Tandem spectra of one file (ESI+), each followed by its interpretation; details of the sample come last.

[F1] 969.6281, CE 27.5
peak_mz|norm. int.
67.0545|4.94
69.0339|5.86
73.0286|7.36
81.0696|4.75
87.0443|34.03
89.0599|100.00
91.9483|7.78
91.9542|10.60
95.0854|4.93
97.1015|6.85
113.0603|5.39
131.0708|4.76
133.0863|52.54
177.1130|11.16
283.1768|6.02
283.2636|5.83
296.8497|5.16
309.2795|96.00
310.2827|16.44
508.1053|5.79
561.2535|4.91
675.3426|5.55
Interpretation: By mass alone: 97.1015 C7H13+, 89.0599 C4H9O2+, 87.0443 C4H7O2+, 73.0286 C3H5O2+. Commonly read as 89.0599 (polyethylene glycol unit), though other structures fit. Formula: undetermined. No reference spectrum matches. The spectrum may be mixed. Retention 5.6 min.

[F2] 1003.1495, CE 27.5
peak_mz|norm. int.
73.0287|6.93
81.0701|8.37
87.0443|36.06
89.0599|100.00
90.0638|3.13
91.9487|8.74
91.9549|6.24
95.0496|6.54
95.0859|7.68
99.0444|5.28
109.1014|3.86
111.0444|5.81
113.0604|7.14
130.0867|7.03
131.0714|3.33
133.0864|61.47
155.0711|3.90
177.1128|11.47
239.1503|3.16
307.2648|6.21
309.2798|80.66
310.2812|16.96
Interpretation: By mass alone: 95.0859 C7H11+, 89.0599 C4H9O2+, 87.0443 C4H7O2+, 81.0701 C6H9+, 73.0287 C3H5O2+. Commonly read as 89.0599 (polyethylene glycol unit), though other structures fit. Formula: undetermined. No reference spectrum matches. The spectrum may be mixed. Retention 5.6 min.

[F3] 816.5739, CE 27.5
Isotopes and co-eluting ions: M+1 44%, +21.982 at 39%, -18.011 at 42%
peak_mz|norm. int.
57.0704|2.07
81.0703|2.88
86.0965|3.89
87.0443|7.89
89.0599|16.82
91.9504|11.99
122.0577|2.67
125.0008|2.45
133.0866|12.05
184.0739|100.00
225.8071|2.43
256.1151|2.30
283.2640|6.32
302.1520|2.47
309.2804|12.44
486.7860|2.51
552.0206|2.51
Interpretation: By mass alone: 89.0599 C4H9O2+, 87.0443 C4H7O2+. Commonly read as 89.0599 (polyethylene glycol unit), though other structures fit. Formula: undetermined. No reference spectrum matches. Retention 5.6 min.

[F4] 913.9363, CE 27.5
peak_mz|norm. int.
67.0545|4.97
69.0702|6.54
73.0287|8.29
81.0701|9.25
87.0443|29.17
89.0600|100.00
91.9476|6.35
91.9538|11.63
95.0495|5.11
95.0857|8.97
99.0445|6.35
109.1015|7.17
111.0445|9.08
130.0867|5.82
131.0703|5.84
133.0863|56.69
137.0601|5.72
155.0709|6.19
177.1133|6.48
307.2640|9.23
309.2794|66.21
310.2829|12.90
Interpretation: By mass alone: 109.1015 C8H13+, 95.0857 C7H11+, 89.0600 C4H9O2+, 87.0443 C4H7O2+, 81.0701 C6H9+, 73.0287 C3H5O2+, 69.0702 C5H9+. Commonly read as 89.0600 (polyethylene glycol unit), though other structures fit. Formula: undetermined. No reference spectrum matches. The spectrum may be mixed. Retention 5.7 min.

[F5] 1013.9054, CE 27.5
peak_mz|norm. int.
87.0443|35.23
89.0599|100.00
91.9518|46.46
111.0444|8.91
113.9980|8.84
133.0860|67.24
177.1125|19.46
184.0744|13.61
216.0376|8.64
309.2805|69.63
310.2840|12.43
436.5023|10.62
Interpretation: By mass alone: 89.0599 C4H9O2+, 87.0443 C4H7O2+. Commonly read as 89.0599 (polyethylene glycol unit), though other structures fit. Formula: undetermined. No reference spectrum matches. The spectrum may be mixed. Retention 5.7 min.

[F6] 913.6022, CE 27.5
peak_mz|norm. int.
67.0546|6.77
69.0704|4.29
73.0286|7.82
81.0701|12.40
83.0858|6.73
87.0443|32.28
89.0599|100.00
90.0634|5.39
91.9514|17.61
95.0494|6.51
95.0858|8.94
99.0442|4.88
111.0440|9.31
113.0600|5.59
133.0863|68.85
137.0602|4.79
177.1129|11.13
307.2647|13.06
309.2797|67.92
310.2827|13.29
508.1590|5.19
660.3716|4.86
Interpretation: By mass alone: 95.0858 C7H11+, 89.0599 C4H9O2+, 87.0443 C4H7O2+, 83.0858 C6H11+, 81.0701 C6H9+, 73.0286 C3H5O2+, 67.0546 C5H7+. Commonly read as 89.0599 (polyethylene glycol unit), though other structures fit. Formula: undetermined. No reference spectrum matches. The spectrum may be mixed. Retention 5.7 min.

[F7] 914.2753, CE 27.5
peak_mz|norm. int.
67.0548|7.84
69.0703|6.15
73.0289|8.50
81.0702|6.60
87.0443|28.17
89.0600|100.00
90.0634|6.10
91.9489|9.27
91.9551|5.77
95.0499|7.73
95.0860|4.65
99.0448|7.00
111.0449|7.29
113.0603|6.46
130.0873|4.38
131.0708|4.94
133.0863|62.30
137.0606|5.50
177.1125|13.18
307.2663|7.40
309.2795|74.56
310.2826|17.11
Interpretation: By mass alone: 89.0600 C4H9O2+, 87.0443 C4H7O2+, 81.0702 C6H9+, 73.0289 C3H5O2+, 69.0703 C5H9+, 67.0548 C5H7+. Commonly read as 89.0600 (polyethylene glycol unit), though other structures fit. Formula: undetermined. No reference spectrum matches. The spectrum may be mixed. Retention 5.7 min.

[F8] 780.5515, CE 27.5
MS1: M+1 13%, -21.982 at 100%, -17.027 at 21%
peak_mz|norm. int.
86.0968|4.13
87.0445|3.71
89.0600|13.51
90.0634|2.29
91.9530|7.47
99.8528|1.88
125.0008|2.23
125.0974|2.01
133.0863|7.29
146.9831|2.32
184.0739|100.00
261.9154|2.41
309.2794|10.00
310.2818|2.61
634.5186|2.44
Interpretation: Ion formula probably C42H80NNaO8P+. Likely class: Glycerophospholipids. Retention 5.7 min.
Annotated peaks: 86.0968: C5H12N+

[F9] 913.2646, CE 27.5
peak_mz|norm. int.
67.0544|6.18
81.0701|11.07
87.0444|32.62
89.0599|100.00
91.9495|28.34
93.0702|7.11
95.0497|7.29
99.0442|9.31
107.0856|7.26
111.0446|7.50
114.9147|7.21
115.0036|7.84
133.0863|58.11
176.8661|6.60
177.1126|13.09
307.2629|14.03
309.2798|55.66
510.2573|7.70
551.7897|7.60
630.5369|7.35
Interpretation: By mass alone: 115.0036 C4H3O4+, 107.0856 C8H11+, 93.0702 C7H9+, 89.0599 C4H9O2+, 87.0444 C4H7O2+, 81.0701 C6H9+, 67.0544 C5H7+. Commonly read as 89.0599 (polyethylene glycol unit), though other structures fit. Formula: undetermined. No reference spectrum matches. The spectrum may be mixed. Retention 5.7 min.

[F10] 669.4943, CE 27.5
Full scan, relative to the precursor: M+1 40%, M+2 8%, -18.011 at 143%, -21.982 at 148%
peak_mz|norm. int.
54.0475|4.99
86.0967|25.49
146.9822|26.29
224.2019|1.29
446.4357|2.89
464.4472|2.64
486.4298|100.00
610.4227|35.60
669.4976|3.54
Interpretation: Tentatively the lipid SM 30:1;O2 (C35H71N2O6P, [M+Na]+). Retention 5.8 min.
Annotated peaks: 86.0967: C5H12N+; 146.9822: C2H5NaO4P+; 610.4227: C32H62NNaO6P+ loss of C3H9N; 669.4976: C35H71N2NaO6P+ (precursor)

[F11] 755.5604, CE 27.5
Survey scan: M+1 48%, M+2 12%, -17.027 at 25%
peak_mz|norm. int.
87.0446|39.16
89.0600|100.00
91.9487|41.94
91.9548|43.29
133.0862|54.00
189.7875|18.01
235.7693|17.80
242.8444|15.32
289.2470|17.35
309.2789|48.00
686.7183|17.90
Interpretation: By mass alone: 89.0600 C4H9O2+, 87.0446 C4H7O2+. Commonly read as 89.0600 (polyethylene glycol unit), though other structures fit. Formula: undetermined. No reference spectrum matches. Retention 5.8 min.

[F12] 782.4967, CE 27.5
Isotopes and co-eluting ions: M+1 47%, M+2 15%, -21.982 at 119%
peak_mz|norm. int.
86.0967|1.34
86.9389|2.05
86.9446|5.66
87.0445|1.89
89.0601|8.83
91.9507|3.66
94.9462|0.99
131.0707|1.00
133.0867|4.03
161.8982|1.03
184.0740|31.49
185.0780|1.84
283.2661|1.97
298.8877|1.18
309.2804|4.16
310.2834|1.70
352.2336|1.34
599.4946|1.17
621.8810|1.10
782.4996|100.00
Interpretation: By mass alone: 89.0601 C4H9O2+, 87.0445 C4H7O2+. Commonly read as 89.0601 (polyethylene glycol unit), though other structures fit. Formula: undetermined. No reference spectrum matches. Retention 5.8 min.

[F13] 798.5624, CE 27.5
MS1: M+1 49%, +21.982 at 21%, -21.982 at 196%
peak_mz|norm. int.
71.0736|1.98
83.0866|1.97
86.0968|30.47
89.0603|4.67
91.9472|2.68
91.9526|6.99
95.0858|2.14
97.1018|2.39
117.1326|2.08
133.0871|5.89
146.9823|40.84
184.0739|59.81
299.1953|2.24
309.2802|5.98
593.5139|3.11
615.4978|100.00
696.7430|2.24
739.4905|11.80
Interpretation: Ion formula probably C44H81NO9P+. This spectrum alone may not be enough to confirm it. Retention 5.8 min.
Annotated peaks: 86.0968: C5H12N+; 184.0739: C5H15NO4P+; 309.2802: C20H37O2+; 615.4978: C39H67O5+; 739.4905: C41H72O9P+ loss of C3H9N

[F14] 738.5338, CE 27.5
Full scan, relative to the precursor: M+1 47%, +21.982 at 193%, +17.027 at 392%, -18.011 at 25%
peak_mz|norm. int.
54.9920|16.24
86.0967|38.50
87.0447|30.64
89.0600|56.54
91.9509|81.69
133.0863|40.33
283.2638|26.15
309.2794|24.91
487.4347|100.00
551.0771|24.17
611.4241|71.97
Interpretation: By mass alone: 89.0600 C4H9O2+, 87.0447 C4H7O2+, 86.0967 C5H12N+. Commonly read as 89.0600 (polyethylene glycol unit), 86.0967 (leucine or isoleucine immonium), though other structures fit. Formula: undetermined. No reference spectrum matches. Retention 5.8 min.

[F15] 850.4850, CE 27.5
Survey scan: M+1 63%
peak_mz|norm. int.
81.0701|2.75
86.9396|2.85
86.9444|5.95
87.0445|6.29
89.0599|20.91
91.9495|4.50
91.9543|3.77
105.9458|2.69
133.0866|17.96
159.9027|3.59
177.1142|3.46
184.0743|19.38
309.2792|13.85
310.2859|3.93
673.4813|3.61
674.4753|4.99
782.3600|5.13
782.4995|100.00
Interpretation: By mass alone: 89.0599 C4H9O2+, 87.0445 C4H7O2+. Commonly read as 89.0599 (polyethylene glycol unit), though other structures fit. Formula: undetermined. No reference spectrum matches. Retention 5.8 min.

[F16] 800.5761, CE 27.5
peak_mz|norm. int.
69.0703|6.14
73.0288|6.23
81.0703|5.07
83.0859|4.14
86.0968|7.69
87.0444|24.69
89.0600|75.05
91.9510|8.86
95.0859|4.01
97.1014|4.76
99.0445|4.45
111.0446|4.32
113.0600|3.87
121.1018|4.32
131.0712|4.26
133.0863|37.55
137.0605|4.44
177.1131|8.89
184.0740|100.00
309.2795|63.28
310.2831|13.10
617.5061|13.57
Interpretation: By mass alone: 89.0600 C4H9O2+, 87.0444 C4H7O2+, 86.0968 C5H12N+, 81.0703 C6H9+, 73.0288 C3H5O2+, 69.0703 C5H9+. Commonly read as 89.0600 (polyethylene glycol unit), though other structures fit. Formula: undetermined. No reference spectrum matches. The spectrum may be mixed. Retention 5.8 min.

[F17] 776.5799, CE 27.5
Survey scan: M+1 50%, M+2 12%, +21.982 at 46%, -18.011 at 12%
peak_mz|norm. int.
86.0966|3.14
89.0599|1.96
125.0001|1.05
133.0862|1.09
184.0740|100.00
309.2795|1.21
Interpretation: C42H83NO9P+; most likely C42H82NO9P as [M+H]+. No structure assigned. Likely class: Glycerophospholipids. Retention 5.8 min.
Annotated peaks: 184.0740: C5H15NO4P+

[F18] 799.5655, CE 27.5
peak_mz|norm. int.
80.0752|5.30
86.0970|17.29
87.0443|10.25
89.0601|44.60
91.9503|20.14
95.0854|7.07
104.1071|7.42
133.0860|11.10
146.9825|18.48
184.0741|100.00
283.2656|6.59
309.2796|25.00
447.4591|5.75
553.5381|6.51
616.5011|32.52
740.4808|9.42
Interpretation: Tentatively the lipid PC 36:4;O (C44H80NO9P, [M+H]+). The selected precursor is its M+1 isotope peak. The spectrum may be mixed. Retention 5.8 min.

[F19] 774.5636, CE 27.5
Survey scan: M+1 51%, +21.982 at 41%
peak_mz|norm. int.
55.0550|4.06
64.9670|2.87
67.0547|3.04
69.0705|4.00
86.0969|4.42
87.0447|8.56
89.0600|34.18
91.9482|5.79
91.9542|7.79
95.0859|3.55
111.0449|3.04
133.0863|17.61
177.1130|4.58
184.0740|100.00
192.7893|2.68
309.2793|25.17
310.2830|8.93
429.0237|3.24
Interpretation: Ion formula probably C42H81NO9P+. Likely class: Glycerophospholipids. Retention 5.8 min.
Annotated peaks: 55.0550: C4H7+; 69.0705: C5H9+; 86.0969: C5H12N+; 87.0447: C4H7O2+; 184.0740: C5H15NO4P+; 309.2793: C20H37O2+

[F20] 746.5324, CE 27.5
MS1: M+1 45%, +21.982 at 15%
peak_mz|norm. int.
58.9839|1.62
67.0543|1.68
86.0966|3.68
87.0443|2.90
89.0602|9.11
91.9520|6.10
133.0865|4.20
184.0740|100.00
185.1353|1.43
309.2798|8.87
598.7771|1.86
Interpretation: Tentatively the lipid PS O-34:2 (C40H76NO9P, [M+H]+). Retention 5.8 min.
Annotated peaks: 184.0740: C5H15NO4P+; 309.2798: C20H37O2+

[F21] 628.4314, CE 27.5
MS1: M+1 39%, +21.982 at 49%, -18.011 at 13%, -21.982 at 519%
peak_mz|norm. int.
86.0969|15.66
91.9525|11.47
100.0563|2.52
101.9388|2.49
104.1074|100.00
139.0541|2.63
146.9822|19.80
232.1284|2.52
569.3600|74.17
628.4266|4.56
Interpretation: Probably LPC 24:1, C32H64NO7P, as [M+Na]+. Retention 5.9 min.
Annotated peaks: 86.0969: C5H12N+; 104.1074: C5H14NO+; 146.9822: C2H5NaO4P+; 569.3600: C29H55NaO7P+ loss of C3H9N; 628.4266: C32H64NNaO7P+ (precursor)

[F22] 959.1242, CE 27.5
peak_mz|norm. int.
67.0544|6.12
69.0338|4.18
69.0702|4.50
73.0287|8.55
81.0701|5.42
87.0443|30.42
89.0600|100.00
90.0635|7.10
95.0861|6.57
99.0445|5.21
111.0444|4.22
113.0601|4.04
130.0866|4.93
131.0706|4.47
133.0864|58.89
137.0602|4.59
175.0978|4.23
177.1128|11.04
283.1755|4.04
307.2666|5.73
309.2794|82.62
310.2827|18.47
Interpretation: By mass alone: 95.0861 C7H11+, 89.0600 C4H9O2+, 87.0443 C4H7O2+, 81.0701 C6H9+, 73.0287 C3H5O2+, 67.0544 C5H7+. Commonly read as 89.0600 (polyethylene glycol unit), though other structures fit. Formula: undetermined. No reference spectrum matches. The spectrum may be mixed. Retention 5.9 min.

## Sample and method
Sample origin: Mus musculus
MS platform: Thermo Q Exactive Orbitrap
Treatment: vehicle
Medium: linoleic acid-enriched diet
Material: blood plasma
This injection: sample source: Plasma; diet: LA; chromatography: Reversed phase; Thermo Acclaim C30 (150 x 2.1mm,3um)
Data set: Diet modulates the protective effects of dimethyl fumarate mediated by the immunometabolic neutrophil receptor HCA2 - Lipidomics
